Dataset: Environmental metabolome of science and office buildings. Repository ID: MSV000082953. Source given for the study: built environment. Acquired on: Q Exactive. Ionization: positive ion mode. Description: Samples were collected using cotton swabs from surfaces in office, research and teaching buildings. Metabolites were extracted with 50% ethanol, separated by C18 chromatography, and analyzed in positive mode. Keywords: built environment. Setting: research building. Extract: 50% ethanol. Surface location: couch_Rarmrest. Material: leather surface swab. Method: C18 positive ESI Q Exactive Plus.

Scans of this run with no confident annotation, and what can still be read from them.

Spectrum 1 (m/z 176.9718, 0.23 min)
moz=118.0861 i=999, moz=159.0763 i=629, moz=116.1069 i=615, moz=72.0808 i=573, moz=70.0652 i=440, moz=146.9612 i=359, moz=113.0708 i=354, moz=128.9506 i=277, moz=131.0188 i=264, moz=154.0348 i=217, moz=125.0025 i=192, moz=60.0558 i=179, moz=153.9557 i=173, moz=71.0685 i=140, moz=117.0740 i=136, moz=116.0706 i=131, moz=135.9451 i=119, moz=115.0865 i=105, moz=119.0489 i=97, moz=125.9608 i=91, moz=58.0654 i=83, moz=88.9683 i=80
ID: Probably not a sample metabolite as such: iron adduct ion, FeC3H7NO4+. A better scan would help confirm this.

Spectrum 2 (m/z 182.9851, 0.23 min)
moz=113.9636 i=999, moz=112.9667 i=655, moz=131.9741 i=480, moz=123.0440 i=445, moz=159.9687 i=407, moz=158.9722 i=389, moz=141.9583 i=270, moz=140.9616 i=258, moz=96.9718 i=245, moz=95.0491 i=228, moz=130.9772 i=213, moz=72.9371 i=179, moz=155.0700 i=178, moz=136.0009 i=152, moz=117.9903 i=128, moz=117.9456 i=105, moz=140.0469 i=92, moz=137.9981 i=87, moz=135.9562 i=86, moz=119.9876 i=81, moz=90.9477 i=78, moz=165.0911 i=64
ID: Probably not a sample metabolite as such: iron adduct ion, FeC5H7N2O2+.

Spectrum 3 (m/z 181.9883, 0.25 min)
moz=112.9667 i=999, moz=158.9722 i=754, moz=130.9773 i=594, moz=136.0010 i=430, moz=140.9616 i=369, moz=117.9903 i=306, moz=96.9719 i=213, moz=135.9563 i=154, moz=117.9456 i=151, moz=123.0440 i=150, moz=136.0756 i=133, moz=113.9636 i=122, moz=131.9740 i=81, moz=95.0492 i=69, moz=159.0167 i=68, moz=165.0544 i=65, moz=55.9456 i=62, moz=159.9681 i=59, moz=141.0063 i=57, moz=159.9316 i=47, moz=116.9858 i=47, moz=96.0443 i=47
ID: Reads as inorganic or metal-containing ion. A better scan would help confirm this.

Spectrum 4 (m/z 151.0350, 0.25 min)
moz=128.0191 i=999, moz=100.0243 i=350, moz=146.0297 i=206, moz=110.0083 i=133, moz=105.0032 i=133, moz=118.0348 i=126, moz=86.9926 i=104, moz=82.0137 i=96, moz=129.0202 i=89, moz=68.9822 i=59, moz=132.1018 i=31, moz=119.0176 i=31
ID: Probably not a sample metabolite as such: magnesium adduct ion, MgC5H7N2O2+.

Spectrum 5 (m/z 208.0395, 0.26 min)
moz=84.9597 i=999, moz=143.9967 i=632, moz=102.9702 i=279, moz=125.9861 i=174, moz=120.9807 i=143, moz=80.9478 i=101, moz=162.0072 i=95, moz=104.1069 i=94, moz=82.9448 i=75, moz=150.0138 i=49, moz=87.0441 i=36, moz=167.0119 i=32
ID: Probably not a sample metabolite as such: calcium adduct ion, CaC7H10N3O2+.

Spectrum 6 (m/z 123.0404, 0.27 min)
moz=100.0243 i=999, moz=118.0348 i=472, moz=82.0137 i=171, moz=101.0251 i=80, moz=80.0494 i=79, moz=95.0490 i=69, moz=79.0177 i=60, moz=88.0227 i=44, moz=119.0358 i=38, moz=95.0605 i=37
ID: Probably not a sample metabolite as such: magnesium adduct ion, MgC4H7N2O+.

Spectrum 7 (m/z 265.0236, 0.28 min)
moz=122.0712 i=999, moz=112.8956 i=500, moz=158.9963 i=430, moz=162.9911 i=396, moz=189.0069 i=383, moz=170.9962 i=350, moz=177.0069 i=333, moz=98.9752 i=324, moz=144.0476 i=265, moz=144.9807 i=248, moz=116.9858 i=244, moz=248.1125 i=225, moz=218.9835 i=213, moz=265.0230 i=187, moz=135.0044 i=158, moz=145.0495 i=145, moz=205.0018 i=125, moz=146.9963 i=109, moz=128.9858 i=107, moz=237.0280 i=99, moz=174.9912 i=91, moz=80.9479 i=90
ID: Probably not a sample metabolite as such: calcium adduct ion, CaC7H13O8+. A better scan would help confirm this.

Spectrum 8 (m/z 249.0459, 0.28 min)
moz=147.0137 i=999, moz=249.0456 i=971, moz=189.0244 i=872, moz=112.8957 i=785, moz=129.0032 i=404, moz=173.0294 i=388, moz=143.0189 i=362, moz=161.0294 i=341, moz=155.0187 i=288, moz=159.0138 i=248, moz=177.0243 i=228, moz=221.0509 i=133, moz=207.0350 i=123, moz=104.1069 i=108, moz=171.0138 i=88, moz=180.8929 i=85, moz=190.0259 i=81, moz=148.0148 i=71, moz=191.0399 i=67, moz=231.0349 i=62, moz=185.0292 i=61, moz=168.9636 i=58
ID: Losses from the precursor: CO to 221.0509, C2H2O to 207.0350, C2H4O2 to 189.0244.

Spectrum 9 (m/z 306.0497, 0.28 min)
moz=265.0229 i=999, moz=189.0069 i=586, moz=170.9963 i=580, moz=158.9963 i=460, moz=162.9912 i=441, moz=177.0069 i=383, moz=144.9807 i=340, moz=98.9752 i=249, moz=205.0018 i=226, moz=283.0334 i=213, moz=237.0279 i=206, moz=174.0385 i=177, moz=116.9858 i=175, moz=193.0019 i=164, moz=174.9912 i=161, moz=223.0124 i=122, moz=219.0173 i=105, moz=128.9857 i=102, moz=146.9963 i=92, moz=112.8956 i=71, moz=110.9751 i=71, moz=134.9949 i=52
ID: Reads as metal adduct ion.

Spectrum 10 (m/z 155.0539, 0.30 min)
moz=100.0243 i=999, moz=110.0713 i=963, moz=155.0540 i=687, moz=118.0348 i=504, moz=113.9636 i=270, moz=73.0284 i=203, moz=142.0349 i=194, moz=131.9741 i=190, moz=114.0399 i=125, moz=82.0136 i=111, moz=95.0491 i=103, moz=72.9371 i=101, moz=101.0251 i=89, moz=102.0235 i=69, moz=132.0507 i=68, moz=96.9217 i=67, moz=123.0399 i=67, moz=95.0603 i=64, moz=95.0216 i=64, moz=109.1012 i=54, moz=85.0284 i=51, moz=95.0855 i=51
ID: C3H8N4NaO2+; most likely C3H8N4O2 as [M+Na]+. No structure assigned. Some main peaks are unassigned, so the spectrum may be mixed.

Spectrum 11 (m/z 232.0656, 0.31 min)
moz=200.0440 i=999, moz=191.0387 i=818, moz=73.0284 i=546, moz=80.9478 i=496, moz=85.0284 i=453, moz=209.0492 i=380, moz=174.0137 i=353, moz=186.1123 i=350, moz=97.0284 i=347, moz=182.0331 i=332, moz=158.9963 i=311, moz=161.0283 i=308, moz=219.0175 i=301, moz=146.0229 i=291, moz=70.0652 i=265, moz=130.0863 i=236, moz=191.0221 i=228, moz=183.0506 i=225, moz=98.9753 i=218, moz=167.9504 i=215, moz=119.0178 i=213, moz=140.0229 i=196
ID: Low-mass fragments fit 130.0863 C6H12NO2+, 97.0284 C5H5O2+, 85.0284 C4H5O2+, 73.0284 C3H5O2+, 70.0652 C4H8N+.

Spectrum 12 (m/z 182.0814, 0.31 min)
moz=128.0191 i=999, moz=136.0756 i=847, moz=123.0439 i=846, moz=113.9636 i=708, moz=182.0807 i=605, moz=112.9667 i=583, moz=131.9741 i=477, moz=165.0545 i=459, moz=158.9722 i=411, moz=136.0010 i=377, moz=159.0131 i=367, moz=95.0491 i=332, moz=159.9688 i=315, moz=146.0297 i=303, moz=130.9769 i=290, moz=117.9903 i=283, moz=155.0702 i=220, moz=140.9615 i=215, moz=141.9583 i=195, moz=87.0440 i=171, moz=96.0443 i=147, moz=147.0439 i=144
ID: [M+H]+ of C9H11NO3, probably Tyrosine, NC(Cc1ccc(O)cc1)C(=O)O. Some main peaks are unassigned, so the spectrum may be mixed.

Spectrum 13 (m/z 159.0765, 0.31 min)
moz=70.0651 i=999 ann=C4H8N+, moz=113.0708 i=862 ann=C5H9N2O+, moz=159.0761 i=451 ann=C6H11N2O3+ (precursor), moz=128.0191 i=345, moz=114.0549 i=280 ann=C5H8NO2+, moz=100.0757 i=155 ann=C5H10NO+, moz=136.0010 i=149, moz=101.0396 i=148, moz=97.0648 i=146, moz=146.0297 i=139, moz=115.0866 i=127 ann=C5H11N2O+, moz=92.0343 i=125 ann=C2H6NO3+, moz=117.9904 i=123, moz=99.0441 i=116 ann=C5H7O2+, moz=116.0470 i=115, moz=95.0854 i=112, moz=141.0909 i=106, moz=115.0372 i=94, moz=113.9636 i=93, moz=81.0699 i=90, moz=86.0600 i=87 ann=C4H8NO+, moz=101.0598 i=82 ann=C5H9O2+
ID: C6H11N2O3+; most likely C6H10N2O3 as [M+H]+. No structure assigned.

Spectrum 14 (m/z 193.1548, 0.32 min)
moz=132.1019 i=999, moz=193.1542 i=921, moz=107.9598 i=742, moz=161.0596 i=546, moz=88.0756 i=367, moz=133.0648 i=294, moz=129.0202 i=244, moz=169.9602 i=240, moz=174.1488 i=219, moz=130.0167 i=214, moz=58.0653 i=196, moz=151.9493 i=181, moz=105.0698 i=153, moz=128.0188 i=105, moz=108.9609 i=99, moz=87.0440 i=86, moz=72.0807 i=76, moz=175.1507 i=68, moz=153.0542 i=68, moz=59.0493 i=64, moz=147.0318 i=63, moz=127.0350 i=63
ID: Low-mass fragments fit 132.1019 C6H14NO2+, 88.0756 C4H10NO+, 72.0807 C4H10N+, 59.0493 C3H7O+, 58.0653 C3H8N+.

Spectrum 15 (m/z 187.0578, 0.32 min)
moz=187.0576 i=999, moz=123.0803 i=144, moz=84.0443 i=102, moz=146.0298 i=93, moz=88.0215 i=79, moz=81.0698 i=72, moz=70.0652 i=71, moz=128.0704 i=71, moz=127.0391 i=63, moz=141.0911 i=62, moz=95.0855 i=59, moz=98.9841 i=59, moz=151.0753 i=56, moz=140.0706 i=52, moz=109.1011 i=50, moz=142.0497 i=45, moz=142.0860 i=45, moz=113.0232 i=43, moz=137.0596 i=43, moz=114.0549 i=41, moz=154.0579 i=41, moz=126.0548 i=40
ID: Low-mass fragments fit 142.0497 C6H8NO3+, 114.0549 C5H8NO2+, 113.0232 C5H5O3+, 84.0443 C4H6NO+.

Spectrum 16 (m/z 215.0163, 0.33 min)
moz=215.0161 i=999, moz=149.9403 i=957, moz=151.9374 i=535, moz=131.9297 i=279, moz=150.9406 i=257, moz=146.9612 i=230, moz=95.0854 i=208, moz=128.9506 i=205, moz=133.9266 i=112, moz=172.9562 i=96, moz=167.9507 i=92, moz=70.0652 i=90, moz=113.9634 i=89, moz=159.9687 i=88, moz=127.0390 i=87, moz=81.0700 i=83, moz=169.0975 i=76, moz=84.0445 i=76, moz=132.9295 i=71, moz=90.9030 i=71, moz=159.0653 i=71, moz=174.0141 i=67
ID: Best ion formula, uncertain: C6H8NaO7+. A better scan would help confirm this. Some main peaks are unassigned, so the spectrum may be mixed.

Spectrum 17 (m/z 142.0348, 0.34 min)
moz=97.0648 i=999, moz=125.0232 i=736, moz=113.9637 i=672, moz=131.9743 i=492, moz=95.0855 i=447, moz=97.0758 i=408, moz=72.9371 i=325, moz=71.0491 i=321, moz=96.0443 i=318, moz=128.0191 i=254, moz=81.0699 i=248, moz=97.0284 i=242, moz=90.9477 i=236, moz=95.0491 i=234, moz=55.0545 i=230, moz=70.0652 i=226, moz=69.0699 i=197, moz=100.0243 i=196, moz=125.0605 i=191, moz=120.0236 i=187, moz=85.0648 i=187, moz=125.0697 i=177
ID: Losses from the precursor: C2H2O to 100.0243.

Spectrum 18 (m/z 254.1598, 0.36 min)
moz=209.1019 i=999 ann=C8H17O6+, moz=163.0965 i=810 ann=C7H15O4+, moz=87.0441 i=563 ann=C4H7O2+, moz=237.0872 i=521, moz=237.0508 i=400, moz=204.0180 i=347, moz=103.0390 i=324 ann=C4H7O3+, moz=113.9636 i=313, moz=191.0919 i=299 ann=C8H15O5+, moz=185.0287 i=286, moz=254.1604 i=286 ann=C10H24NO6+ (precursor), moz=131.9744 i=273, moz=159.0128 i=273, moz=208.9964 i=230, moz=136.0620 i=228, moz=81.0698 i=198 ann=C6H9+, moz=232.0131 i=180, moz=99.0440 i=173 ann=C5H7O2+, moz=95.0855 i=170 ann=C7H11+, moz=89.0597 i=170 ann=C4H9O2+, moz=137.0653 i=167, moz=103.0755 i=160 ann=C5H11O2+
ID: Best ion formula, uncertain: C10H24NO6+.

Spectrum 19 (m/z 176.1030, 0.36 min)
moz=159.0763 i=999 ann=C6H11N2O3+, moz=113.0709 i=431 ann=C5H9N2O+, moz=70.0652 i=418 ann=C4H8N+, moz=130.0863 i=317, moz=116.0706 i=198 ann=C5H10NO2+, moz=115.0866 i=147 ann=C5H11N2O+, moz=130.0498 i=145 ann=C5H8NO3+, moz=84.0444 i=134 ann=C4H6NO+, moz=125.0024 i=117, moz=114.0550 i=103 ann=C5H8NO2+, moz=84.9597 i=102, moz=87.0440 i=84 ann=C4H7O2+, moz=72.0808 i=84 ann=C4H10N+, moz=112.0757 i=77, moz=112.0393 i=77 ann=C5H6NO2+, moz=158.0810 i=73, moz=88.0393 i=64 ann=C3H6NO2+, moz=158.0449 i=61, moz=153.0137 i=61, moz=176.1045 i=58 ann=C6H14N3O3+ (precursor), moz=84.0807 i=58 ann=C5H10N+, moz=60.0559 i=55
ID: [M+H]+ of C6H13N3O3, probably Citrulline, NC(=O)NCCCC(N)C(=O)O.
Candidates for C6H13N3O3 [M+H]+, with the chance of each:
  Citrulline, NC(=O)NCCCC(N)C(=O)O (0.82)
  something else (0.18)

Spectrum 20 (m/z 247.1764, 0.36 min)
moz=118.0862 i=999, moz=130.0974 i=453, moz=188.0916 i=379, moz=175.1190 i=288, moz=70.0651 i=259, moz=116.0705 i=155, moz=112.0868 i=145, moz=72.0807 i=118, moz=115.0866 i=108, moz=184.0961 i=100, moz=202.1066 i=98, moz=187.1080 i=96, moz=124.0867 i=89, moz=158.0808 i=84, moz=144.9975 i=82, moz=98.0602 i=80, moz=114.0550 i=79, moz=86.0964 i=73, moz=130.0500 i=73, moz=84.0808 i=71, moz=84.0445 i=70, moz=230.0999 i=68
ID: Low-mass fragments fit 158.0808 C7H12NO3+, 130.0974 C5H12N3O+, 130.0500 C5H8NO3+, 118.0862 C5H12NO2+, 116.0705 C5H10NO2+, 115.0866 C5H11N2O+, 114.0550 C5H8NO2+, 112.0868 C5H10N3+, 98.0602 C5H8NO+, 86.0964 C5H12N+, 84.0808 C5H10N+, 84.0445 C4H6NO+, 72.0807 C4H10N+, 70.0651 C4H8N+.

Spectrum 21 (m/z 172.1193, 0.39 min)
moz=70.0651 i=999 ann=C4H8N+, moz=112.0868 i=762 ann=C5H10N3+, moz=172.1193 i=316 ann=C6H14N5O+ (precursor), moz=149.9402 i=195, moz=89.0709 i=127 ann=C3H9N2O+, moz=72.0444 i=76 ann=C3H6NO+, moz=130.0498 i=72, moz=126.0549 i=69, moz=84.0443 i=68 ann=C4H6NO+, moz=131.0534 i=61, moz=150.0140 i=59, moz=128.0229 i=56, moz=146.9612 i=55, moz=148.9769 i=54, moz=128.9507 i=44, moz=131.9297 i=43, moz=95.0854 i=41, moz=109.1011 i=39, moz=86.0964 i=37, moz=119.0177 i=36, moz=98.0600 i=34, moz=90.9031 i=33
ID: C6H14N5O+; most likely C6H13N5O as [M+H]+. No structure assigned.

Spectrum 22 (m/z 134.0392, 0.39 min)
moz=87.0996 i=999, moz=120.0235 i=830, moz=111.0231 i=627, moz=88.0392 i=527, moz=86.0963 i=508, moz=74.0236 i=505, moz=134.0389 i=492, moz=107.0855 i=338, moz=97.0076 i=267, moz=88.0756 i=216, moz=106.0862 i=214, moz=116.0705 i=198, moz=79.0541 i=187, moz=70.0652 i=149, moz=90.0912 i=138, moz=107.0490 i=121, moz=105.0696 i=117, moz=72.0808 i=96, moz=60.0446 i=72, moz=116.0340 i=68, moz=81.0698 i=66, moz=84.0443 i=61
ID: Low-mass fragments fit 60.0446 C2H6NO+.
